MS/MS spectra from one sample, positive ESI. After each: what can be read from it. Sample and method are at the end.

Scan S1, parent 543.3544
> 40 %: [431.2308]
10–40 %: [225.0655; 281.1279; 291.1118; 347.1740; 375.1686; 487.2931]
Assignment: C33H52O4P+; most likely C33H51O4P as [M+H]+. No structure assigned. RT = 1577 s.
Peak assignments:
m/z 225.0655 C11H14O3P+
m/z 281.1279 C15H22O3P+
m/z 291.1118 C16H20O3P+
m/z 347.1740 C20H28O3P+
m/z 375.1686 C21H28O4P+
m/z 431.2308 C25H36O4P+
m/z 487.2931 C29H44O4P+ (C4H8 lost)

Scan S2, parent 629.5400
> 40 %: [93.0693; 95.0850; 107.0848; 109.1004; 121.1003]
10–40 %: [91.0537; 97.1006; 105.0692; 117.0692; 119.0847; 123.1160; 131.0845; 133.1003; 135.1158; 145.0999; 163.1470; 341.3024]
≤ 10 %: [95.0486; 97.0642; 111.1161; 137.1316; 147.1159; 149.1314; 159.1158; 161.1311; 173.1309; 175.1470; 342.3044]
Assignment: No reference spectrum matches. No confident formula. By mass alone: 163.1470 C12H19+, 161.1311 C12H17+, 159.1158 C12H15+, 149.1314 C11H17+, 147.1159 C11H15+, 145.0999 C11H13+, 137.1316 C10H17+, 135.1158 C10H15+, 133.1003 C10H13+, 131.0845 C10H11+, 123.1160 C9H15+, 121.1003 C9H13+, 119.0847 C9H11+, 117.0692 C9H9+, 111.1161 C8H15+, 109.1004 C8H13+, 107.0848 C8H11+, 105.0692 C8H9+, 97.1006 C7H13+, 97.0642 C6H9O+, 95.0850 C7H11+, 95.0486 C6H7O+, 93.0693 C7H9+, 91.0537 C7H7+. Commonly read as 91.0537 (benzyl or tropylium), though other structures fit. RT = 2132 s

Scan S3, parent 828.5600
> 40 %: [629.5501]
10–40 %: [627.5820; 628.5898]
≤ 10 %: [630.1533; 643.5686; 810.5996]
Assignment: Tentatively the lipid PS 39:4 (C45H80NO10P, [M+H]+). The selected precursor is its M+2 isotope peak. RT = 1654 s

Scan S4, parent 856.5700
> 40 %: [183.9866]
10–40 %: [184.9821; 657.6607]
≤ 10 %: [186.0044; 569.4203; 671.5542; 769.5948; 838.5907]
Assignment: Tentative composition C50H81NO8P+. The selected precursor is its M+2 isotope peak. RT = 1993 s

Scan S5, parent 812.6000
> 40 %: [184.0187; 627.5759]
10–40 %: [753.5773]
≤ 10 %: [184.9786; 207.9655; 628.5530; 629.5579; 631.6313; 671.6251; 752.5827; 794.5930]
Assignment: Tentatively the lipid PC 38:4 (C46H84NO8P, [M+H]+). The selected precursor is its M+2 isotope peak. RT = 3185 s

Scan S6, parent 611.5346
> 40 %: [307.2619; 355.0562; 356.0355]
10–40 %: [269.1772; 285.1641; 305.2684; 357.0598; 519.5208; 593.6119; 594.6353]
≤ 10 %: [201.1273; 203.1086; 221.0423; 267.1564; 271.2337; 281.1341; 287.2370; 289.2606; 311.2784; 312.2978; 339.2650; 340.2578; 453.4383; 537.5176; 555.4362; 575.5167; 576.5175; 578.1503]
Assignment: Tentative composition C41H71O3+. RT = 2966 s

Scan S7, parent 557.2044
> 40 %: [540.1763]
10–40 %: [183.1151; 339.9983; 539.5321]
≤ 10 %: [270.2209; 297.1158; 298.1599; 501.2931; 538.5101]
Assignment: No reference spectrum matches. Candidate ion formulas, none certain: C19H39N2NaO13P+ (69% of fragment height). RT = 1512 s

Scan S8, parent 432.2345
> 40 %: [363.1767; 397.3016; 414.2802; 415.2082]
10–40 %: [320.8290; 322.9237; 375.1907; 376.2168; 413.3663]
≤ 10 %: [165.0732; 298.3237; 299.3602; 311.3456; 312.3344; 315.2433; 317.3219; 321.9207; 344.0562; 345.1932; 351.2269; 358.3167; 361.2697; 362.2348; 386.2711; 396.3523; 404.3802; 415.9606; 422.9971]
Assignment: Tentative composition C24H34NO6+. RT = 1690 s

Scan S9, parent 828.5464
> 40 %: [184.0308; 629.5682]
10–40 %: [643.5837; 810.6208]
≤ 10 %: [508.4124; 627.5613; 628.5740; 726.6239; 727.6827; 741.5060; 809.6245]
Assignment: Tentative composition C48H79NO8P+. RT = 1890 s

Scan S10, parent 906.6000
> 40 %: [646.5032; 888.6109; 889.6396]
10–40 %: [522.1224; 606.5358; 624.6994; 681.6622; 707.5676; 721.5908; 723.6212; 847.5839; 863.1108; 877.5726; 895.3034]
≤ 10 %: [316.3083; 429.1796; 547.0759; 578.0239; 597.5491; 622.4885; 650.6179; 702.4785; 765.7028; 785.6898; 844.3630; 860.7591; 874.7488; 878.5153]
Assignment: Tentatively the lipid PI 38:3 (C47H85O13P, [M+NH4]+). RT = 2081 s

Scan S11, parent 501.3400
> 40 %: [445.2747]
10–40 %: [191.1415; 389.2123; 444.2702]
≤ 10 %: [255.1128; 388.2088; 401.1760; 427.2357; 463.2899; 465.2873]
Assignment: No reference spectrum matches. Candidate ion formulas, none certain: C27H49O8+ (54% of fragment height). RT = 1719 s

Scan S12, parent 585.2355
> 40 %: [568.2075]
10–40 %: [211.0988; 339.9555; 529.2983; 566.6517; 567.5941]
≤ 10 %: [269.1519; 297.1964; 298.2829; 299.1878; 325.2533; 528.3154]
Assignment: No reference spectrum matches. Candidate ion formulas, none certain: C29H37N4O7S+ (49% of fragment height). RT = 1836 s

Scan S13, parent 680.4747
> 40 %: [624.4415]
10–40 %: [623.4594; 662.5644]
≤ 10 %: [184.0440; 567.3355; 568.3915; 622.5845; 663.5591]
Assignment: Tentative composition C42H67NO4P+. Another ion of the same compound would help confirm this. Much of the strong signal is not assigned to this ion. RT = 3138 s

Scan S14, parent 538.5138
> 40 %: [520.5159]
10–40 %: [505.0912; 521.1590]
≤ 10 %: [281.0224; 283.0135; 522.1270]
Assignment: Tentative composition C34H68NO3+. This scan alone may not settle the call. Much of the strong signal is not assigned to this ion. RT = 2656 s

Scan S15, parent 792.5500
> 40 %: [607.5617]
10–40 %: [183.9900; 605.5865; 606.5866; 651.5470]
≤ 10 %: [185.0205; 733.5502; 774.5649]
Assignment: Tentative composition C45H79NO8P+. RT = 2149 s.
Peak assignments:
m/z 183.9900 C7H5O4P+•
m/z 605.5865 C43H75N+•
m/z 607.5617 C39H75O4+

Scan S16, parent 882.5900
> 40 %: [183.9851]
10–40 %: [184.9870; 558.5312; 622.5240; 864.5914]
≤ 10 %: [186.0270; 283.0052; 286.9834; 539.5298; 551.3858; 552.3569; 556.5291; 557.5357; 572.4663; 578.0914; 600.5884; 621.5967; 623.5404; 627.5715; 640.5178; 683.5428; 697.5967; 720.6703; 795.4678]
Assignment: Tentative composition C52H85NO8P+. This scan alone may not settle the call. RT = 2028 s

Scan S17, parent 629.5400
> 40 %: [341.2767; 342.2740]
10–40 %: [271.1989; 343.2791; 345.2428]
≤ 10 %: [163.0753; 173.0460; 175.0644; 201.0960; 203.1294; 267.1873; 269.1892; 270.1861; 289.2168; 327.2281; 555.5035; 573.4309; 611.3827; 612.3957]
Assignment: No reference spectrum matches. Candidate ion formulas, none certain: C36H73N2O6+ (58% of fragment height). RT = 2005 s

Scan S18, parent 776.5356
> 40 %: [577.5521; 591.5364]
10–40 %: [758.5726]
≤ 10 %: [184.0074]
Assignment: The ion is C41H79NO10P+. This scan alone may not settle the call. RT = 1659 s

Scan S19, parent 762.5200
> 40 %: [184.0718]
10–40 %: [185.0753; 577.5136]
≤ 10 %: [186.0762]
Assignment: Tentative composition C40H77NO10P+. This scan alone may not settle the call. RT = 1578 s.
Peak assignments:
m/z 184.0718 C5H15NO4P+
m/z 577.5136 C37H69O4+

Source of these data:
Organism: Homo sapiens
Acquired on: LTQ Orbitrap Velos
Preparation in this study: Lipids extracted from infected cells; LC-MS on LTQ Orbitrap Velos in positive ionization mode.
Strain: 2B4
Material: cells
Dose: MOI 5
Method: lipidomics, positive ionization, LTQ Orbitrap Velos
Treatment: icSARS-CoV infection
Time: 24 h post-infection
Dataset: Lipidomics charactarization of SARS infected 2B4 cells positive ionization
